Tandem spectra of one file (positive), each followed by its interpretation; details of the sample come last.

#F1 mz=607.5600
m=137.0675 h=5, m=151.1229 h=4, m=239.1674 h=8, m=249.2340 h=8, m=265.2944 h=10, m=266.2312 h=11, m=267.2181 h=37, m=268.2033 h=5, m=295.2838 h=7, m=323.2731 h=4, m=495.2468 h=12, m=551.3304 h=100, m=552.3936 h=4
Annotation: Composition C39H75O4+; not identified further. A better scan would help confirm this. RT 4317 s.

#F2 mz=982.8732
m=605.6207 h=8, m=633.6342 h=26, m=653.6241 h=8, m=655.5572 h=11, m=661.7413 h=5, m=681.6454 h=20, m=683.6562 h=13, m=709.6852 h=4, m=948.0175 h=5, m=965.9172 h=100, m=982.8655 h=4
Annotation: Ion formula probably C63H116NO6+. Much of the strong signal is not assigned to this ion. RT 4256 s.

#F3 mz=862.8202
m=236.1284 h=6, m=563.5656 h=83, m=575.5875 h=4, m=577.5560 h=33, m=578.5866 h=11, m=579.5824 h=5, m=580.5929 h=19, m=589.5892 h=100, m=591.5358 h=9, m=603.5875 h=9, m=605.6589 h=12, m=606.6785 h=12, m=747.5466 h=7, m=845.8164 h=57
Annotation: Composition C55H108NO5+; not identified further. Likely class: Glycerolipids. A better scan would help confirm this. RT 4250 s.
Annotated peaks: 578.5866 C38H76NO2+; 589.5892 C40H77O2+; 605.6589 C42H85O+

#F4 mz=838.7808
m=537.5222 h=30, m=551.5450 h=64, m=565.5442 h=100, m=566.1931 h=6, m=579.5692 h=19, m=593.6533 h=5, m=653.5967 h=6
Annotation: Ion formula probably C52H104NO6+. A better scan would help confirm this. RT 4238 s.

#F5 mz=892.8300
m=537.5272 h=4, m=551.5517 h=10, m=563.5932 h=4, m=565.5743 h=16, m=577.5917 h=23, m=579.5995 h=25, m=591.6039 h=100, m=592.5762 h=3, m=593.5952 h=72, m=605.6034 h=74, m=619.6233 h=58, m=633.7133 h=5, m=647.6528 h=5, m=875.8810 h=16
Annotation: Ion formula probably C56H110NO6+. RT 4255 s.

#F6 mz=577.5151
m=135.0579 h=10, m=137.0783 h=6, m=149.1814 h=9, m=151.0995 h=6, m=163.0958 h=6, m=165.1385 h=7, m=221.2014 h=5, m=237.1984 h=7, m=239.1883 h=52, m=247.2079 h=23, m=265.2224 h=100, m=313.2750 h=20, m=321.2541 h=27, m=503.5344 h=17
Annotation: Composition C37H69O4+; not identified further. A better scan would help confirm this. RT 4271 s.

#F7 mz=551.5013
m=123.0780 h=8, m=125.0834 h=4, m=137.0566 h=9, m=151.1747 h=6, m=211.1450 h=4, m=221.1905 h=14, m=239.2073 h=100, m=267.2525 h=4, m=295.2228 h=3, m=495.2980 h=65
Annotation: Ion formula probably C35H67O4+. A better scan would help confirm this. RT 4278 s.

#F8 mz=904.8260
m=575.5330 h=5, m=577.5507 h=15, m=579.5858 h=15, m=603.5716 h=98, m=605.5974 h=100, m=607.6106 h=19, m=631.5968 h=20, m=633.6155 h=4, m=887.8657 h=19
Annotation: Ion formula probably C57H110NO6+. A better scan would help confirm this. RT 4243 s.

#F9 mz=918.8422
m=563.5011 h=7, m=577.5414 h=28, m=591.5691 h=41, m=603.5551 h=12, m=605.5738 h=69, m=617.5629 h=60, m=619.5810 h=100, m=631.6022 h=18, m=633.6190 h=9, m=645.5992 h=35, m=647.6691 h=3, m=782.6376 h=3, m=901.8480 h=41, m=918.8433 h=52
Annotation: Ion formula probably C58H112NO6+. RT 4246 s.

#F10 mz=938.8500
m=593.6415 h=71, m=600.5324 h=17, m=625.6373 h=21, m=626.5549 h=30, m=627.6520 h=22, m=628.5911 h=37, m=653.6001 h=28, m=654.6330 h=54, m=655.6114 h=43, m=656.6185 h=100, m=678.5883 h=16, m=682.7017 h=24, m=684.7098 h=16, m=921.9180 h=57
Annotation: Ion formula probably C61H112NO5+. RT 4303 s.

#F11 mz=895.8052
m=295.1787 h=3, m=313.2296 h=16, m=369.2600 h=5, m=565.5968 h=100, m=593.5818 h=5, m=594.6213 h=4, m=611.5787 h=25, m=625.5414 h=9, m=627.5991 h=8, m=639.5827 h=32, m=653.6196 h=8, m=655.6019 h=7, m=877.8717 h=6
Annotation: Composition C59H107O5+; not identified further. A better scan would help confirm this. RT 4264 s.

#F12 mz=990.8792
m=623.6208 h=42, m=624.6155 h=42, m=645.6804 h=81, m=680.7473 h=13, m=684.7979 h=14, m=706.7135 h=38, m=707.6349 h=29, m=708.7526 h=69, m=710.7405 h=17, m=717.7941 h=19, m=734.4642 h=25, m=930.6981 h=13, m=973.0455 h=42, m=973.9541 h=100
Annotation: Ion formula probably C65H116NO5+. Another ion of the same compound would help confirm this. RT 4292 s.

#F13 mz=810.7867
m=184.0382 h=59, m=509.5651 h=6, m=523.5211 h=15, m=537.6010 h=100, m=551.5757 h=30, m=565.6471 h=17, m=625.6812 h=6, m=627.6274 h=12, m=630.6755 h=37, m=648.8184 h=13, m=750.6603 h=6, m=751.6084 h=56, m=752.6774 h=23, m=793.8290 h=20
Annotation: Ion formula probably C51H104NO5+. RT 4305 s.

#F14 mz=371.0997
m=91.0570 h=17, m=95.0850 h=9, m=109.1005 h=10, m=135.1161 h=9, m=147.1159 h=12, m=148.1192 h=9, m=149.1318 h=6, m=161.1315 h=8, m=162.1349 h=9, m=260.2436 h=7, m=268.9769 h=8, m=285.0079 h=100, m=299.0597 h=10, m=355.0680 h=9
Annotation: Likely siloxane background ion. RT 4252 s.

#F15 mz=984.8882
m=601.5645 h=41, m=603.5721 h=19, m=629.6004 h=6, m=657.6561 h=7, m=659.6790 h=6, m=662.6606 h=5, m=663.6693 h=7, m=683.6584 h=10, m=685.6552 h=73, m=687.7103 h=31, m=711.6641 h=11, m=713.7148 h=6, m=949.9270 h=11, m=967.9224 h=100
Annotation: Ion formula probably C63H118NO6+. RT 4287 s.

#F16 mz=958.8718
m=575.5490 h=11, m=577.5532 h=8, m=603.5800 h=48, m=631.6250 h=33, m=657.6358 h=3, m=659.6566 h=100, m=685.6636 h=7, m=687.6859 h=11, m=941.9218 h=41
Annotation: Composition C61H116NO6+; not identified further. Likely class: Glycerolipids. A better scan would help confirm this. RT 4270 s.
Annotated peaks: 577.5532 C38H73O3+

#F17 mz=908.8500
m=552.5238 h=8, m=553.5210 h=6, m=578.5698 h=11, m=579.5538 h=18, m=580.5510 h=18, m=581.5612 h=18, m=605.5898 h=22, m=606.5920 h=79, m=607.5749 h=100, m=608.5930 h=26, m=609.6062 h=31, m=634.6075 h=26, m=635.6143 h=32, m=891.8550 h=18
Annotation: Ion formula probably C57H112NO6+. The selected precursor is its M+2 isotope peak. RT 4300 s.

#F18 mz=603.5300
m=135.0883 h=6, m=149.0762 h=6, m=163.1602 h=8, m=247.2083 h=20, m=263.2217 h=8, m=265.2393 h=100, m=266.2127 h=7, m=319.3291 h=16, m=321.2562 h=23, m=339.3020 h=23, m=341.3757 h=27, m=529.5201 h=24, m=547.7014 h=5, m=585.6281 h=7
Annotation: Composition C39H71O4+; not identified further. A better scan would help confirm this. RT 4302 s.

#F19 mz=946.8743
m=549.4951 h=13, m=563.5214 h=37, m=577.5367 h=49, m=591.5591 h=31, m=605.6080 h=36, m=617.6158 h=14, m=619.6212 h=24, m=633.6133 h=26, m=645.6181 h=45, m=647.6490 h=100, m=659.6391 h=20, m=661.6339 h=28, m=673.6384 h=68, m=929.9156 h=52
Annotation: Ion formula probably C60H116NO6+. RT 4318 s.

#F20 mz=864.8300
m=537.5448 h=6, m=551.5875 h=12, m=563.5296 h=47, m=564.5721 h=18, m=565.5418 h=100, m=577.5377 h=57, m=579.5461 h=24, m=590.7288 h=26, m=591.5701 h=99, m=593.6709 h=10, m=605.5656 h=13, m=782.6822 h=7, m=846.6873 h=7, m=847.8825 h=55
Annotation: Ion formula probably C55H110NO5+. RT 4262 s.
Annotated peaks: 591.5701 C39H75O3+

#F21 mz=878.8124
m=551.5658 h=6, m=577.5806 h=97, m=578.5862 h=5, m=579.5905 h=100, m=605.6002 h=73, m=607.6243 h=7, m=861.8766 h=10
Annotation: Ion formula probably C55H108NO6+. RT 4276 s.

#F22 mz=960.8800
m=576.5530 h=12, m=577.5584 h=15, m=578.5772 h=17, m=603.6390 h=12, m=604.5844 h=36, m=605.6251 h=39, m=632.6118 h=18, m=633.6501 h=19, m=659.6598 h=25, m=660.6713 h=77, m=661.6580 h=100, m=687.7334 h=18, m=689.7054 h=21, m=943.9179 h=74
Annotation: Ion formula probably C61H116NO6+. The selected precursor is its M+2 isotope peak. RT 4279 s.

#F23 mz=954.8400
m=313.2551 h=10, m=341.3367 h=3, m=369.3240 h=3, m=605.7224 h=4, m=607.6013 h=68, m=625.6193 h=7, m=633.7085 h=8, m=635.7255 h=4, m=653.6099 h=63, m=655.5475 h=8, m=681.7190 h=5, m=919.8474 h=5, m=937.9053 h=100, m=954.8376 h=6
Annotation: Ion formula probably C61H112NO6+. A better scan would help confirm this. RT 4240 s.
Annotated peaks: 607.6013 C40H79O3+; 653.6099 C44H79NO2+•; 954.8376 C61H112NO6+ precursor

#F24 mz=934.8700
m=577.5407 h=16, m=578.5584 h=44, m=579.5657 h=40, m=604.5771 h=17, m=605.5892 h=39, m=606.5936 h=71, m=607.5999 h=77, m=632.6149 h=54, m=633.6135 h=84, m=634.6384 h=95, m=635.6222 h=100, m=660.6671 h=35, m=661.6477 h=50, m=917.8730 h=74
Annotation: Ion formula probably C59H116NO6+. A better scan would help confirm this. RT 4283 s.
Annotated peaks: 607.5999 C40H79O3+; 633.6135 C42H81O3+; 661.6477 C44H85O3+

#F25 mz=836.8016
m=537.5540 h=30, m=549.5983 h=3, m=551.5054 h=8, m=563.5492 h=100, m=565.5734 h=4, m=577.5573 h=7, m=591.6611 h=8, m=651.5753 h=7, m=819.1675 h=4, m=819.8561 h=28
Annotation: Ion formula probably C53H106NO5+. A better scan would help confirm this. RT 4269 s.

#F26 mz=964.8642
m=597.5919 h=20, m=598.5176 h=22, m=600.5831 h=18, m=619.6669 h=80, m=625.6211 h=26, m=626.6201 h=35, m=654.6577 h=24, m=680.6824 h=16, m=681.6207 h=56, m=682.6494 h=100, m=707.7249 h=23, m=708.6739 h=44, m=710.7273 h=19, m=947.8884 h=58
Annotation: Ion formula probably C63H114NO5+. RT 4285 s.
Annotated peaks: 597.5919 C42H77O+; 598.5176 C39H68NO3+; 600.5831 C41H76O2+•; 626.6201 C43H80NO+; 680.6824 C48H88O+•; 682.6494 C46H84NO2+; 707.7249 C47H95O3+; 708.6739 C49H88O2+•; 710.7273 C50H94O+•

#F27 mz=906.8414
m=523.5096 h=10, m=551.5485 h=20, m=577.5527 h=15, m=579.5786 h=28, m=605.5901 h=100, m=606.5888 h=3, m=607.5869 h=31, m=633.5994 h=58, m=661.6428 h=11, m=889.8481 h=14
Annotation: Ion formula probably C57H112NO6+. RT 4294 s.

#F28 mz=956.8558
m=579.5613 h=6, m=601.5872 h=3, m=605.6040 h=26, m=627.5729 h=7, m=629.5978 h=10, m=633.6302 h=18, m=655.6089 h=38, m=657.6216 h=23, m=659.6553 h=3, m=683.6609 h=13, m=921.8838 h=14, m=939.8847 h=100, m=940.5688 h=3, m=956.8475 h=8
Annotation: Ion formula probably C61H114NO6+. A better scan would help confirm this. RT 4247 s.

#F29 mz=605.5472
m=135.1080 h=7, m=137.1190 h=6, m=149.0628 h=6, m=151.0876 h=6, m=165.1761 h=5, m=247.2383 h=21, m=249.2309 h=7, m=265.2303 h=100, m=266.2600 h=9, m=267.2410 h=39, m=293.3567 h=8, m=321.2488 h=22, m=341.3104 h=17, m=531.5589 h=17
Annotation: Ion formula probably C39H73O4+. RT 4286 s.

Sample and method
Source: Homo sapiens
Mass spectrometer: LTQ Orbitrap Velos
Preparation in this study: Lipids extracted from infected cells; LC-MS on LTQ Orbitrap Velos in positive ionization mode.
Run details: strain: 2B4; material: cells; time: 12 h post-infection; treatment: icSARS-CoV infection; method: lipidomics, positive ionization, LTQ Orbitrap Velos; dose: MOI 5
Title: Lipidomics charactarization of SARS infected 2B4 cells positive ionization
